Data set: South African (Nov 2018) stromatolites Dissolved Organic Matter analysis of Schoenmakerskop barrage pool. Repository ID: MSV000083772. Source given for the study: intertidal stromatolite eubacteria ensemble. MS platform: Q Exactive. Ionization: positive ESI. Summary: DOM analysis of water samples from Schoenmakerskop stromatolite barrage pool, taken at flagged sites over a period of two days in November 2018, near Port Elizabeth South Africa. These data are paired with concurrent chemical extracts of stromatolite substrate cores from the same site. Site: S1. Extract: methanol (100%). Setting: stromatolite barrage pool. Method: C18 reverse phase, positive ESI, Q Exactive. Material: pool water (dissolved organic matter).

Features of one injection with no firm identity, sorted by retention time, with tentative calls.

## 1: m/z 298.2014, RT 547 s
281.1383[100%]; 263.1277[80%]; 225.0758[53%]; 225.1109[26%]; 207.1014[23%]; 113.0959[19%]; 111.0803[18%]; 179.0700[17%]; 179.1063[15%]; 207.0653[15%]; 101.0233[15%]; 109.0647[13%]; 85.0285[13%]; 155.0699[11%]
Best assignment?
Likely formula C16H24O4 ([M+NH4]+, ion C16H28NO4+). Some main peaks are unassigned, so the spectrum may be mixed.

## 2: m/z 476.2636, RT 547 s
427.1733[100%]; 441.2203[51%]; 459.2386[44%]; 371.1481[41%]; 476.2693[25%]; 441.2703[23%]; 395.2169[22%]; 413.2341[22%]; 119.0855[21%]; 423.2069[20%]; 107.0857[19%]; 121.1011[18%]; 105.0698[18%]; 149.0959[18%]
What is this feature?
Ion formula probably C26H38NO7+. This scan alone may not settle the call. Confidence 0.59.
Peak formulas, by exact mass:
105.0698 C8H9+
107.0857 C8H11+
119.0855 C9H11+
121.1011 C9H13+
149.0959 C10H13O+
459.2386 C26H35O7+ (NH3 lost)
476.2693 C26H38NO7+ precursor

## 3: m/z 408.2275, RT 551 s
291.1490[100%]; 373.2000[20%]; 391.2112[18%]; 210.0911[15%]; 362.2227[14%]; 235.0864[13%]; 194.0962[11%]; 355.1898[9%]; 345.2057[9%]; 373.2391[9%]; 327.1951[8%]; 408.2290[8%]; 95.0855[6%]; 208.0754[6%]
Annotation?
Neutral losses: CH2O2 to 362.2227. Low-mass fragments fit 95.0855 C7H11+. Ranked ion formulas (unconfirmed): C24H30N3O3+, score 0.24. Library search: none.

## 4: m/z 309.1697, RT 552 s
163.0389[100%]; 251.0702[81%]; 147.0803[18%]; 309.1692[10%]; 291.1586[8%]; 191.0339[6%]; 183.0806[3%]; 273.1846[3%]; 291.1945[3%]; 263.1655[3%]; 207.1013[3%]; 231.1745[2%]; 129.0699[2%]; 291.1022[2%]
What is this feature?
Ion formula probably C17H25O5+. Confidence 0.77.
Peak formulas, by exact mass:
147.0803 C10H11O+
163.0389 C9H7O3+
291.1586 C17H23O4+ (H2O lost)
309.1692 C17H25O5+ precursor

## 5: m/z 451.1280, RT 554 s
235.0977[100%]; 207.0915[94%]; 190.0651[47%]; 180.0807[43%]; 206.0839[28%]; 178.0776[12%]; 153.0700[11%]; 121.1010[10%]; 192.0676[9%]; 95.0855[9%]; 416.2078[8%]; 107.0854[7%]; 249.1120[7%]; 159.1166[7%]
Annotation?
Ion formula probably C22H20ClN6O3+. Confidence 0.61.
Peak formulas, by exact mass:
95.0855 C7H11+
107.0854 C8H11+
121.1010 C9H13+
153.0700 C12H9+
159.1166 C12H15+
178.0776 C14H10+•
180.0807 C13H10N+
190.0651 C14H8N+
206.0839 C14H10N2+•
207.0915 C14H11N2+
235.0977 C14H11N4+

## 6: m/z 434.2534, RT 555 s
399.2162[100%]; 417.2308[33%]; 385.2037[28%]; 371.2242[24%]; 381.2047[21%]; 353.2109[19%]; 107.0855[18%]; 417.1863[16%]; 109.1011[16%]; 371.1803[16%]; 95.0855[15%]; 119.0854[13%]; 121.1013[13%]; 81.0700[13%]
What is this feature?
Likely formula C24H32O6 ([M+NH4]+, ion C24H36NO6+). Confidence 0.85.
Candidates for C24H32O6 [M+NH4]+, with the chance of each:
Terreustoxin H, C=C1CC2C3(C)CCC(=O)C(C)(C)C3C(O)C(=O)C2(C)C2C(=O)OC(C)C(=O)C12C 5%
Okilactomycin, C=C1C(=O)C2(C)C(=O)OC34CC(C)C(C(=O)O)=CC3CCCC(C)CC(C)C1OC24 4%
Atranone C, CC1=CCC2=C(C(C)C)CC(=O)OC2(C)CCC(C)=C2OC(=O)C3C2C1OC3(C)O 4%
none of these 87%
Peak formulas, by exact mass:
81.0700 C6H9+
95.0855 C7H11+
107.0855 C8H11+
109.1011 C8H13+
119.0854 C9H11+
121.1013 C9H13+
353.2109 C23H29O3+ (CH7NO3 lost)
381.2047 C24H29O4+ (2 H2O + NH3 lost)
399.2162 C24H31O5+ (H2O + NH3 lost)

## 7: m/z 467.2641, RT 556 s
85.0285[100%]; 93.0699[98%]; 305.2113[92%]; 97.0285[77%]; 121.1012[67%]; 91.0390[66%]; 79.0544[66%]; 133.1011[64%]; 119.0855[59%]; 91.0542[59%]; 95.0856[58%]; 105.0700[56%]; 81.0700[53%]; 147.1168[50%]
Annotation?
Likely the lipid MGMG 16:4 (C25H40O9, [M+H-H2O]+). Confidence 0.76.
Peak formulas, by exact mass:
79.0544 C6H7+
81.0700 C6H9+
85.0285 C4H5O2+
91.0390 C3H7O3+
91.0542 C7H7+
93.0699 C7H9+
95.0856 C7H11+
97.0285 C5H5O2+
105.0700 C8H9+
119.0855 C9H11+
121.1012 C9H13+
133.1011 C10H13+
147.1168 C11H15+
305.2113 C19H29O3+

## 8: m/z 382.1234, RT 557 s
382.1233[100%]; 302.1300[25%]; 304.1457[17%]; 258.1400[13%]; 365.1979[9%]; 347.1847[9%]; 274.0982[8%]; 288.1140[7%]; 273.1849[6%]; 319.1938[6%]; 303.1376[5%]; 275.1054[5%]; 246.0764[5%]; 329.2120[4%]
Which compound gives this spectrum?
[M+H]+ of C17H20FN3O4S; a weak lead is COC(=O)c1c(-c2ccc(F)cc2)nc(N(C)S(C)(=O)=O)nc1C(C)C or something close to it. Confidence 0.52.
Candidates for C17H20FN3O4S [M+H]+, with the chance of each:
COC(=O)c1c(-c2ccc(F)cc2)nc(N(C)S(C)(=O)=O)nc1C(C)C 36%
none of these 64%
Peak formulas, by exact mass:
246.0764 C13H12NO4+
258.1400 C15H17FN3+
275.1054 C11H19N2O4S+
288.1140 C15H15FN3O2+ (C2H6O2S lost)
302.1300 C16H17FN3O2+ (CH4O2S lost)
303.1376 C16H18FN3O2+•
304.1457 C16H19FN3O2+ (CH2O2S lost)
382.1233 C17H21FN3O4S+ precursor

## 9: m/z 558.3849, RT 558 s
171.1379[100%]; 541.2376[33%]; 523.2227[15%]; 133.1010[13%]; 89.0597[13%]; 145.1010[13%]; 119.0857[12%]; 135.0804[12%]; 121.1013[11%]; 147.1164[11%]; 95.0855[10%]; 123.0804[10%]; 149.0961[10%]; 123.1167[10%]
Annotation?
[M+NH4]+ of C26H52O11; best candidate, uncertain: CCCCCCCC(=O)OCCOCCOCCOCCOCCOCCOCCOCCOCCO. This scan alone may not settle the call. Confidence 0.54.
Candidates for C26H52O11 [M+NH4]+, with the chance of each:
CCCCCCCC(=O)OCCOCCOCCOCCOCCOCCOCCOCCOCCO 54%
CCCCC(CC)C(=O)OCCOCCOCCOCCOCCOCCOCCOCCOCCO 3%
none of these 43%
Peak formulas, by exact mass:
89.0597 C4H9O2+
95.0855 C7H11+
119.0857 C9H11+
121.1013 C9H13+
123.0804 C8H11O+
123.1167 C9H15+
133.1010 C10H13+
135.0804 C9H11O+
145.1010 C11H13+
147.1164 C11H15+
149.0961 C10H13O+
171.1379 C10H19O2+

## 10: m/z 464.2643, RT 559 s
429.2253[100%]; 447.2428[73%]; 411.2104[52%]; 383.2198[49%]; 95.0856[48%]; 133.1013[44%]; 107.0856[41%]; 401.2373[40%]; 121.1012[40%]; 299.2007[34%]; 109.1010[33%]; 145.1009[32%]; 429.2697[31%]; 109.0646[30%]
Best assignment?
Ion formula C25H38NO7+; adduct and structure open. Confidence 0.98.
Peak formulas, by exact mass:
95.0856 C7H11+
107.0856 C8H11+
109.0646 C7H9O+
109.1010 C8H13+
121.1012 C9H13+
133.1013 C10H13+
145.1009 C11H13+
299.2007 C20H27O2+

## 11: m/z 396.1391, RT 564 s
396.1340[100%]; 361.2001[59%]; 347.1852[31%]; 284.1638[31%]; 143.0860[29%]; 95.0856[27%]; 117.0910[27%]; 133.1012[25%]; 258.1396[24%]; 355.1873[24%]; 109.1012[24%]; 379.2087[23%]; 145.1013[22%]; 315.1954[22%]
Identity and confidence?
Low-mass fragments fit 145.1013 C11H13+, 143.0860 C11H11+, 133.1012 C10H13+, 117.0910 C6H13O2+, 109.1012 C8H13+, 95.0856 C7H11+. Formula: undetermined. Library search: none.

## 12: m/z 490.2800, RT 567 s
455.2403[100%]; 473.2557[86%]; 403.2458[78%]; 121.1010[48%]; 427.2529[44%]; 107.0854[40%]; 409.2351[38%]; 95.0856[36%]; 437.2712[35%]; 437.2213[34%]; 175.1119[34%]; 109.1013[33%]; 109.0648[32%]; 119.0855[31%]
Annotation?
Likely formula C27H36O7 ([M+NH4]+, ion C27H40NO7+). Confidence 0.96.
Peak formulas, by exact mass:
95.0856 C7H11+
107.0854 C8H11+
109.0648 C7H9O+
109.1013 C8H13+
119.0855 C9H11+
121.1010 C9H13+
175.1119 C12H15O+

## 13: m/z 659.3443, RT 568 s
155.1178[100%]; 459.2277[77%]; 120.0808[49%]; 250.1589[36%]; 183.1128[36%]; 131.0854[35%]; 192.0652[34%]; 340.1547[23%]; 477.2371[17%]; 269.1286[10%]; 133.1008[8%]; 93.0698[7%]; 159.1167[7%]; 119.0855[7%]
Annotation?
Low-mass fragments fit 159.1167 C12H15+, 155.1178 C8H15N2O+, 133.1008 C10H13+, 131.0854 C10H11+, 120.0808 C8H10N+, 119.0855 C9H11+, 93.0698 C7H9+. Often a marker: 120.0808 (phenylalanine immonium); isomers are possible. Ranked ion formulas (unconfirmed): C37H47N4O7+, score 0.14. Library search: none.

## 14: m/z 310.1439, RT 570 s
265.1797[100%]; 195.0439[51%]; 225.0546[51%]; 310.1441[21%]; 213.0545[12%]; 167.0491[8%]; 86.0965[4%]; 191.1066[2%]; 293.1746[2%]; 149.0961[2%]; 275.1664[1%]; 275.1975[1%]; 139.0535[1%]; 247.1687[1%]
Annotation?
Ion formula probably C19H20NO3+. Confidence 0.51.
Peak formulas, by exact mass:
86.0965 C5H12N+
167.0491 C12H7O+
195.0439 C13H7O2+
213.0545 C13H9O3+ (C6H11N lost)
225.0546 C14H9O3+ (C5H11N lost)
310.1441 C19H20NO3+ precursor

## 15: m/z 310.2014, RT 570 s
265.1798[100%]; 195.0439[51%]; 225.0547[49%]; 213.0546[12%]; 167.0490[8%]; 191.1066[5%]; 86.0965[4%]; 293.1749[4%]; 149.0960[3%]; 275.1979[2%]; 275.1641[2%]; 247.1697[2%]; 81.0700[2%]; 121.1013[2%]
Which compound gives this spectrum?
Ion formula probably C17H28NO4+.

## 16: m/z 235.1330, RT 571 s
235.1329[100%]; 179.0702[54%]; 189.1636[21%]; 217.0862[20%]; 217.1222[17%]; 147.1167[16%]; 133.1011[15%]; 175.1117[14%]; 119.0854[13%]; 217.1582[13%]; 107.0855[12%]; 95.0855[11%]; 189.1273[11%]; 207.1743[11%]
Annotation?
Likely formula C14H18O3 ([M+H]+, ion C14H19O3+). Confidence 0.72.
Peak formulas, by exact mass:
95.0855 C7H11+
107.0855 C8H11+
119.0854 C9H11+
133.1011 C10H13+
147.1167 C11H15+ (C3H4O3 lost)
175.1117 C12H15O+ (C2H4O2 lost)
179.0702 C10H11O3+ (C4H8 lost)
189.1273 C13H17O+ (CH2O2 lost)
217.1222 C14H17O2+ (H2O lost)
235.1329 C14H19O3+ precursor

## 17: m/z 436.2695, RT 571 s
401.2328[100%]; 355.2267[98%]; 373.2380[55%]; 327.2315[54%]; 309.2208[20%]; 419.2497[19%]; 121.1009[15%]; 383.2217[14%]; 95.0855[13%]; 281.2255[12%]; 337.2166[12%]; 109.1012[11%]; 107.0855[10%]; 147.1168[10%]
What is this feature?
[M+NH4]+ of C24H34O6; a weak lead is CC(C)C1=CC23CCC4C(C)(C(=O)O)CCCC4(C)C2CC1C(C(=O)O)C3C(=O)O or something close to it. Confidence 0.50.
Candidates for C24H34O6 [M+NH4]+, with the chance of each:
CC(C)C1=CC23CCC4C(C)(C(=O)O)CCCC4(C)C2CC1C(C(=O)O)C3C(=O)O 36%
CC(C)C1=CC23CCC4C(C)(C(=O)O)CCCC4(C)C2CC1C(OC=O)C3C(=O)O 6%
CC(C)C12C=C3C(CC4C(C)(C(=O)O)CCCC4(C)C3CC1)C(C(=O)O)C2C(=O)O 4%
none of these 54%
Peak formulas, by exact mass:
95.0855 C7H11+
107.0855 C8H11+
109.1012 C8H13+
121.1009 C9H13+
147.1168 C11H15+
281.2255 C21H29+
309.2208 C22H29O+
327.2315 C22H31O2+
337.2166 C23H29O2+ (CH9NO4 lost)
355.2267 C23H31O3+ (CH7NO3 lost)
373.2380 C23H33O4+ (CH5NO2 lost)
383.2217 C24H31O4+ (2 H2O + NH3 lost)
401.2328 C24H33O5+ (H2O + NH3 lost)

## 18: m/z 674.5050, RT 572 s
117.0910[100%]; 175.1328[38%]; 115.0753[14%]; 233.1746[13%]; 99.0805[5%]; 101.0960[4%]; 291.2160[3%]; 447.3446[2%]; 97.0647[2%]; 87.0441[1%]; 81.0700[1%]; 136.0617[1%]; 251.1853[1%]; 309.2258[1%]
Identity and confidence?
[M+NH4]+ of C33H68O12, probably PPG (11), CC(O)COC(C)COC(C)COC(C)COC(C)COC(C)COC(C)COC(C)COC(C)COC(C)COC(C)CO. Class: Organooxygen compounds. Confidence 0.71.
Candidates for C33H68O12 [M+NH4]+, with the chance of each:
PPG (11), CC(O)COC(C)COC(C)COC(C)COC(C)COC(C)COC(C)COC(C)COC(C)COC(C)COC(C)CO 71%
none of these 29%
Peak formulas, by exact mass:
99.0805 C6H11O+
115.0753 C6H11O2+
117.0910 C6H13O2+
175.1328 C9H19O3+
233.1746 C12H25O4+

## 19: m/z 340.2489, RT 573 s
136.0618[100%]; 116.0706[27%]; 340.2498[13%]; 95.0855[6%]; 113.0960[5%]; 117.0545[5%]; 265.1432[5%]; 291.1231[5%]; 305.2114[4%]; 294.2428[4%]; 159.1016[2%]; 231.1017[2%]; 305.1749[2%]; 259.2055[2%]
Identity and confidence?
Ion formula probably C19H34NO4+. This scan alone may not settle the call.

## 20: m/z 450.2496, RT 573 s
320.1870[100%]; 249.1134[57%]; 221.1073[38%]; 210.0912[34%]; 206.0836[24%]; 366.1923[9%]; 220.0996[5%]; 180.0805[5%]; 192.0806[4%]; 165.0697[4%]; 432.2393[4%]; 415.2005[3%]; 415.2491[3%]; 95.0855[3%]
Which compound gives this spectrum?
Likely formula C25H31N5O3 ([M+H]+, ion C25H32N5O3+). Confidence 0.71.
Candidates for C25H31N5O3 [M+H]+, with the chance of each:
CCCCC(=O)N(Cc1ccc(-c2ccccc2-c2nnnn2C)cc1)C(C(=O)O)C(C)C 30%
CCCCC(=O)N(Cc1ccc(-c2ccccc2-c2nnn(C)n2)cc1)C(C(=O)O)C(C)C 10%
none of these 60%
Peak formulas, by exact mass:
165.0697 C13H9+
180.0805 C13H10N+
192.0806 C14H10N+
206.0836 C14H10N2+•
210.0912 C14H12NO+
221.1073 C15H13N2+
249.1134 C15H13N4+
320.1870 C19H22N5+
366.1923 C20H24N5O2+ (C5H8O lost)
432.2393 C25H30N5O2+ (H2O lost)

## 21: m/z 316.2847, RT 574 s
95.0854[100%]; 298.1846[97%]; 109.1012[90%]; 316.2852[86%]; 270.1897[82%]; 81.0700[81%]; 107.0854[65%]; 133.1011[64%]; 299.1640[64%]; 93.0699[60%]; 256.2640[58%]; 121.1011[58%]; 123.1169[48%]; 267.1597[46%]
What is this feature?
Ion formula probably C18H38NO3+. Confidence 0.87.
Peak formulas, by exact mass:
81.0700 C6H9+
93.0699 C7H9+
95.0854 C7H11+
107.0854 C8H11+
109.1012 C8H13+
121.1011 C9H13+
123.1169 C9H15+
133.1011 C10H13+
256.2640 C16H34NO+ (C2H4O2 lost)
316.2852 C18H38NO3+ precursor

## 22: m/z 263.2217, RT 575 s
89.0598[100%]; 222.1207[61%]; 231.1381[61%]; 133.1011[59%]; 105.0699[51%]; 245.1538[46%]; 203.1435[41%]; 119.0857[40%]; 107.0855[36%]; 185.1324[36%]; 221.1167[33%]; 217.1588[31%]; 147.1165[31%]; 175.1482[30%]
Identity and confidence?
Ion formula probably C14H31O4+. This scan alone may not settle the call.

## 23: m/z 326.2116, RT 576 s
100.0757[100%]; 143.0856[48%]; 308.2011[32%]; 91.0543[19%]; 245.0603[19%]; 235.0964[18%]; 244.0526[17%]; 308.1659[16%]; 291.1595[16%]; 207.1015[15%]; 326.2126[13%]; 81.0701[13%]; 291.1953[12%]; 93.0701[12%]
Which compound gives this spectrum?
Likely formula C21H27NO2 ([M+H]+, ion C21H28NO2+). Confidence 0.83.
Peak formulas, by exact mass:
81.0701 C6H9+
91.0543 C7H7+
93.0701 C7H9+
100.0757 C5H10NO+
143.0856 C11H11+
308.2011 C21H26NO+ (H2O lost)
326.2126 C21H28NO2+ precursor

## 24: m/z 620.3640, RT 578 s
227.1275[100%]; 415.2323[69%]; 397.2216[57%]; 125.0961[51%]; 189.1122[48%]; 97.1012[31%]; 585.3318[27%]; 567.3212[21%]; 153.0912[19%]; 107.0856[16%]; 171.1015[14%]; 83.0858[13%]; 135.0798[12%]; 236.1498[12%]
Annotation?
Ion formula probably C30H54NO12+.
Peak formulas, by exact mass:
83.0858 C6H11+
97.1012 C7H13+
107.0856 C8H11+
125.0961 C8H13O+
135.0798 C9H11O+
153.0912 C9H13O2+
171.1015 C9H15O3+
189.1122 C9H17O4+
227.1275 C12H19O4+
236.1498 C10H22NO5+
397.2216 C21H33O7+
415.2323 C21H35O8+

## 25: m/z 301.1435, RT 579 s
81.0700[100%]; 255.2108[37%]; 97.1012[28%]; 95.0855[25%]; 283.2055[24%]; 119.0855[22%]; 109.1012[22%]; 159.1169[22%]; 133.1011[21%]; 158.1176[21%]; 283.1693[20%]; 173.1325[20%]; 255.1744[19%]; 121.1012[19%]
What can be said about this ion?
Ion formula probably C18H21O4+. Confidence 0.78.
Peak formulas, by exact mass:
81.0700 C6H9+
95.0855 C7H11+
97.1012 C7H13+
109.1012 C8H13+
119.0855 C9H11+
121.1012 C9H13+
133.1011 C10H13+
159.1169 C12H15+
173.1325 C13H17+

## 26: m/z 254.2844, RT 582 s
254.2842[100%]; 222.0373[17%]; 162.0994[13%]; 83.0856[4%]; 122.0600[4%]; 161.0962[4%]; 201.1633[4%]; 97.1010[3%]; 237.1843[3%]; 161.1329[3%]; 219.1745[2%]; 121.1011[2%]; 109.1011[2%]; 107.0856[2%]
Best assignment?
Low-mass fragments fit 97.1010 C7H13+, 83.0856 C6H11+. Formula: undetermined. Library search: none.

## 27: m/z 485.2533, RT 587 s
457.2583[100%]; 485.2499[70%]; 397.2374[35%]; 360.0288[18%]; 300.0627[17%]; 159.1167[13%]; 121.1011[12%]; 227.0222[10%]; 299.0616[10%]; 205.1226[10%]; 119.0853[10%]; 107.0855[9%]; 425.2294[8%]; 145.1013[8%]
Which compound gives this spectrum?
Neutral losses: CO to 457.2583. Ranked ion formulas (unconfirmed): C28H37O7+, score 0.82; C20H41N2O9S+, score 0.12. If C28H37O7+: assigned ions: 457.2583 C27H37O6+, 397.2374 C25H33O4+, 205.1226 C13H17O2+, 159.1167 C12H15+, 145.1013 C11H13+, 121.1011 C9H13+, 119.0853 C9H11+, 107.0855 C8H11+. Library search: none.

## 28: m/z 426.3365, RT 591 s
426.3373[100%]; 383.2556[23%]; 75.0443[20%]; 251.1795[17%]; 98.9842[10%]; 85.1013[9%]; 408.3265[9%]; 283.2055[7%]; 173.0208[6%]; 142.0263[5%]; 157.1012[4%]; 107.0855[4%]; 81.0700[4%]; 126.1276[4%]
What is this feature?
Neutral losses: H2O to 408.3265. Low-mass fragments fit 157.1012 C12H13+, 126.1276 C8H16N+, 107.0855 C8H11+, 85.1013 C6H13+, 81.0700 C6H9+, 75.0443 C3H7O2+. Formula: undetermined. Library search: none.

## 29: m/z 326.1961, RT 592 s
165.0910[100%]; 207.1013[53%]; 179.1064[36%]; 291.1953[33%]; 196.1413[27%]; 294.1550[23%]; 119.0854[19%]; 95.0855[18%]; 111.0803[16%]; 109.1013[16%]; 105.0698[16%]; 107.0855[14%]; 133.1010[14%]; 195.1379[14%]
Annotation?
Ion formula probably C17H28NO5+. Confidence 0.79.
Peak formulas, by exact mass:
95.0855 C7H11+
105.0698 C8H9+
107.0855 C8H11+
109.1013 C8H13+
111.0803 C7H11O+
119.0854 C9H11+
133.1010 C10H13+
165.0910 C10H13O2+
179.1064 C11H15O2+
195.1379 C12H19O2+
207.1013 C12H15O3+
